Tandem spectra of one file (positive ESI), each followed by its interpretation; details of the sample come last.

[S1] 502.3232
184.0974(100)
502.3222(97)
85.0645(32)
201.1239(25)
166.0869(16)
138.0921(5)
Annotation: [M+H]+ of C23H43N5O7, probably NCCCCCN(O)C(=O)CCC(=O)NCCCCCN(O)C(=O)CCC(=O)NCCCCC=O. Observed at 4.8 min.
Candidates for C23H43N5O7 [M+H]+, with the chance of each: NCCCCCN(O)C(=O)CCC(=O)NCCCCCN(O)C(=O)CCC(=O)NCCCCC=O: 0.70; something else: 0.30
Fragment ions: 85.0645 = C5H9O+ (piece *CCCCC=O); 138.0921 = C8H12NO+; 166.0869 = C9H12NO2+; 184.0974 = C9H14NO3+ (piece *C(=O)CCC(=O)NCCCCC=O); 502.3222 = precursor

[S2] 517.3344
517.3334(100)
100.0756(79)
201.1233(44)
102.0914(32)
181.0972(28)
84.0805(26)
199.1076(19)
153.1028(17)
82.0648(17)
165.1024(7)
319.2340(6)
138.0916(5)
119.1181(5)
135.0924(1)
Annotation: [M+H]+ of C23H44N6O7; a weak lead is abloxime / IC202C, NCCCCCN(O)C(=O)CCC(=O)NCCCCCN(O)C(=O)CCC(=O)NCCCCC=NO or something close to it. Observed at 5.0 min.
Candidates for C23H44N6O7 [M+H]+, with the chance of each: abloxime / IC202C, NCCCCCN(O)C(=O)CCC(=O)NCCCCCN(O)C(=O)CCC(=O)NCCCCC=NO: 0.20; something else: 0.80
Fragment ions: 82.0648 = C5H8N+; 84.0805 = C5H10N+; 100.0756 = C5H10NO+; 102.0914 = C5H12NO+; 119.1181 = C5H15N2O+; 138.0916 = C8H12NO+; 153.1028 = C8H13N2O+; 181.0972 = C9H13N2O2+; 199.1076 = C9H15N2O3+; 319.2340 = C14H31N4O4+ loss of C9H14N2O3; 517.3334 = precursor

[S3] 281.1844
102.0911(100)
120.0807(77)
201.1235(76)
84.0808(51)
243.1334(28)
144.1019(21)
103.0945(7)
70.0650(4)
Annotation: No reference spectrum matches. Candidate ion formulas, none certain: C15H25N2O3+ (score 0.38, explains 84%). Fragments with one fitting formula: 120.0807 C8H10N+, 84.0808 C5H10N+. Often a marker: 120.0807 (phenylalanine immonium), 84.0808 (lysine or pipecolate immonium); isomers are possible. Observed at 5.3 min.

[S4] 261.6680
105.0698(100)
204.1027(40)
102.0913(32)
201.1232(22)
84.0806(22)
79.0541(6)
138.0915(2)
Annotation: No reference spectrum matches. No confident formula. Observed at 6.5 min.

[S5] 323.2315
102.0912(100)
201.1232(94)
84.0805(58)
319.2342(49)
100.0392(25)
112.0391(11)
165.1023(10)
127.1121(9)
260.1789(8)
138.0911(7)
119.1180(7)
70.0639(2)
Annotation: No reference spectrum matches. Candidate ion formulas, none certain: C18H31N2O3+ (score 0.39, explains 81%). Fragments with one fitting formula: 127.1121 C8H15O+, 119.1180 C5H15N2O+, 112.0391 C5H6NO2+, 100.0392 C4H6NO2+, 84.0805 C5H10N+. Often a marker: 84.0805 (lysine or pipecolate immonium); isomers are possible. Observed at 8.3 min.

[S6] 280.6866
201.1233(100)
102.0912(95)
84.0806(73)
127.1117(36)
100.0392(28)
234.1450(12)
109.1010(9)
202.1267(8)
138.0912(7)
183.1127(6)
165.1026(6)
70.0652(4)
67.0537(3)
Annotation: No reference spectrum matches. No confident formula. Observed at 8.5 min.

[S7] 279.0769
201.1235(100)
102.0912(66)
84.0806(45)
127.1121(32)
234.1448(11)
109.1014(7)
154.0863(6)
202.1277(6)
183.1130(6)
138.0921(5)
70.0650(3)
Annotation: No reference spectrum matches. No confident formula. Fragments with one fitting formula: 138.0921 C8H12NO+, 109.1014 C8H13+, 84.0806 C5H10N+. Often a marker: 84.0806 (lysine or pipecolate immonium); isomers are possible. Observed at 8.6 min.

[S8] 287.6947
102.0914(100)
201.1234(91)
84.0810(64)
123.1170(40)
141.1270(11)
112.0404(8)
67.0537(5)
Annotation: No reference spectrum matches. No confident formula. Fragments with one fitting formula: 84.0810 C5H10N+, 67.0537 C5H7+. Often a marker: 84.0810 (lysine or pipecolate immonium); isomers are possible. Observed at 9.0 min.

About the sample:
Source: Tenacibaculum
Mass spectrometer: impact II
Sample metadata: extract: Lyophilized; medium: agar; strain: Cn-5-34
Study: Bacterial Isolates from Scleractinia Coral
